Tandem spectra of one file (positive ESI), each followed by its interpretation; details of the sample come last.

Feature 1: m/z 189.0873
{56.0500=0.17 "C3H6N+"; 56.9653=0.03; 58.0656=0.08 "C3H8N+"; 70.0654=0.04 "C4H8N+"; 84.9599=0.14; 86.0965=0.04; 88.9527=0.08; 102.0551=1.00 "C4H8NO2+ loss of C3H5NO2"; 102.9704=0.03; 103.0585=0.03; 114.0552=0.04; 143.0820=0.08 "C6H11N2O2+ loss of CH2O2"; 189.0875=0.20 "C7H13N2O4+ (precursor)"}
Result: Tentatively 2-[3-(carboxymethyl)imidazolidin-1-yl]acetic acid, O=C(O)CN1CCN(CC(=O)O)C1 (C7H12N2O4, [M+H]+). Estimated probability 0.61. It comes off at 39 s.
Structure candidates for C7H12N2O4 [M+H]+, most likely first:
- 2-[3-(carboxymethyl)imidazolidin-1-yl]acetic acid, O=C(O)CN1CCN(CC(=O)O)C1, p=61%
- other, p=39%

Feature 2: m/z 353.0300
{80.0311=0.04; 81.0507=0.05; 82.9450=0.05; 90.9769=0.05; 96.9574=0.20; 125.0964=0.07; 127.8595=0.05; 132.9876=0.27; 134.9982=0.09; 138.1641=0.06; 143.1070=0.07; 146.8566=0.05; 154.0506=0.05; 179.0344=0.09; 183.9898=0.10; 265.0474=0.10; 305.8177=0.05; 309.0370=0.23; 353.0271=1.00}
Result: Small ions: 154.0506 C7H8NO3+, 143.1070 C8H15O2+, 125.0964 C8H13O+. No confident formula. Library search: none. It comes off at 58 s.

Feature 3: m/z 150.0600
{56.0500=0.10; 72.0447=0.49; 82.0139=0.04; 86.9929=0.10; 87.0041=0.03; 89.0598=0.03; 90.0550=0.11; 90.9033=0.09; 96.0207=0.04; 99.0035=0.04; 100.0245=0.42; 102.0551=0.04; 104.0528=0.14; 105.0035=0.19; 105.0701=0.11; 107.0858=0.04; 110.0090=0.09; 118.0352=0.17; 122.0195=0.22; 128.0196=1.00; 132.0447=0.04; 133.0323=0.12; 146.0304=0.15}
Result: Small ions: 90.0550 C3H8NO2+, 72.0447 C3H6NO+, 56.0500 C3H6N+. No confident formula. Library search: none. It comes off at 74 s.

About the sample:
Source: Mus musculus
Acquired on: Q Exactive
Sample: material: blood plasma; time: 10 weeks
Study: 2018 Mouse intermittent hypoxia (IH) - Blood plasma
Keywords: intermittent hypoxia, Blood plasma
MassIVE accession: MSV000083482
